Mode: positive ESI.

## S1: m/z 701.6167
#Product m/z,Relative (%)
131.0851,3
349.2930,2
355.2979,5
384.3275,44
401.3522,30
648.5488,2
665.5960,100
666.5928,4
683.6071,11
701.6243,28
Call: [M+H]+ of C44H80N2O4; a weak lead is CCCCCCC(O)CCCCCCCCCCC(=O)NCc1cccc(CNC(=O)CCCCCCCCCCC(O)CCCCCC)c1 or something close to it. Class: Fatty Acyls. tR 8.6 min.
Peak assignments: 701.6243 = C44H81N2O4+ precursor; 683.6071 = C44H79N2O3+; 665.5960 = C44H77N2O2+; 401.3522 = C26H45N2O+; 384.3275 = C26H42NO+
Possible structures for C44H80N2O4 [M+H]+ (probability): CCCCCCC(O)CCCCCCCCCCC(=O)NCc1cccc(CNC(=O)CCCCCCCCCCC(O)CCCCCC)c1 0.55; CCCCCCC(O)CCCCCCCCCCC(=O)NCc1ccc(CNC(=O)CCCCCCCCCCC(O)CCCCCC)cc1 0.05; other 0.40

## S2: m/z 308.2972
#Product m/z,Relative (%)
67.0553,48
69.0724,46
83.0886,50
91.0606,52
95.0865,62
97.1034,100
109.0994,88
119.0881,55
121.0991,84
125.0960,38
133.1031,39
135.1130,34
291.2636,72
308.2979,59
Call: Ion formula probably C20H38NO+. This spectrum alone may not be enough to confirm it. Some main peaks are unassigned, so the spectrum may be mixed. tR 8.6 min.

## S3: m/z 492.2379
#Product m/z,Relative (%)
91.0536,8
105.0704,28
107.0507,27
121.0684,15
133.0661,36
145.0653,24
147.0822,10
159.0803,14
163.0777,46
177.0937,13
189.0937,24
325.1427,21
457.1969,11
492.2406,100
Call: The ion is C29H34NO6+. tR 8.6 min.
Peak assignments: 492.2406 = C29H34NO6+ precursor; 325.1427 = C20H21O4+; 159.0803 = C11H11O+; 145.0653 = C10H9O+; 133.0661 = C9H9O+; 107.0507 = C7H7O+; 105.0704 = C8H9+; 91.0536 = C7H7+

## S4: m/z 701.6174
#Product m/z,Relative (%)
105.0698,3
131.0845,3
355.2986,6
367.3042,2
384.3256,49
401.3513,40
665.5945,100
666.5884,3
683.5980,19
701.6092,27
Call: [M+H]+ of C44H80N2O4; a weak lead is CCCCCCC(O)CCCCCCCCCCC(=O)NCc1cccc(CNC(=O)CCCCCCCCCCC(O)CCCCCC)c1 or something close to it. Class: Fatty Acyls. tR 8.7 min.
Peak assignments: 665.5945 = C44H77N2O2+; 384.3256 = C26H42NO+
Possible structures for C44H80N2O4 [M+H]+ (probability): CCCCCCC(O)CCCCCCCCCCC(=O)NCc1cccc(CNC(=O)CCCCCCCCCCC(O)CCCCCC)c1 0.55; CCCCCCC(O)CCCCCCCCCCC(=O)NCc1ccc(CNC(=O)CCCCCCCCCCC(O)CCCCCC)cc1 0.05; other 0.40

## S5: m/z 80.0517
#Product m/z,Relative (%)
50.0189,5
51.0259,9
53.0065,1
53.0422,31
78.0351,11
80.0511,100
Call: The ion is C5H6N+. tR 8.7 min.

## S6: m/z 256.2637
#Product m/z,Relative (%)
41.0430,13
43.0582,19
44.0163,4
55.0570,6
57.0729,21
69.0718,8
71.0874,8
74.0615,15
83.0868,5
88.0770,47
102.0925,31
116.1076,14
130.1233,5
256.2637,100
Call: Likely Palmitamide, CCCCCCCCCCCCCCCC(N)=O or a close isomer (C16H33NO, [M+H]+). Class: Fatty Acyls. tR 8.7 min.
Peak assignments: 256.2637 = C16H34NO+ precursor; 130.1233 = C7H16NO+; 116.1076 = C6H14NO+; 102.0925 = C5H12NO+; 88.0770 = C4H10NO+; 83.0868 = C6H11+; 74.0615 = C3H8NO+
Possible structures for C16H33NO [M+H]+ (probability): Palmitamide, CCCCCCCCCCCCCCCC(N)=O 0.85; other 0.15

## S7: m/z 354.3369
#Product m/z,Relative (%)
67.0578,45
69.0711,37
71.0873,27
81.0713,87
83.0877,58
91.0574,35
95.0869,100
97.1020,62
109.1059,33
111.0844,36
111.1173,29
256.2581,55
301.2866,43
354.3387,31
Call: A weak lead: FA 22:2, C22H40O2, [M+NH4]+. tR 8.7 min.

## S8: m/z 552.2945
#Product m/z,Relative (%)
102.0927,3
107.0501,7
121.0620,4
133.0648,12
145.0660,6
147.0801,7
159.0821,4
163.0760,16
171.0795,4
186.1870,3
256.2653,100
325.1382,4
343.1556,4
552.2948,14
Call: Ion formula probably C32H42NO7+. This scan alone may not settle the call. tR 8.7 min.
Peak assignments: 552.2948 = C32H42NO7+ precursor; 256.2653 = C16H34NO+; 163.0760 = C10H11O2+; 159.0821 = C11H11O+; 147.0801 = C10H11O+; 145.0660 = C10H9O+; 133.0648 = C9H9O+; 107.0501 = C7H7O+

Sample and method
Source given for the study: unidentified soil organisms
MS platform: TripleTOF 5600
Material: soil
Method: positive mode, TripleTOF 5600
Project: Nitrogen deposition soil samples
Accession: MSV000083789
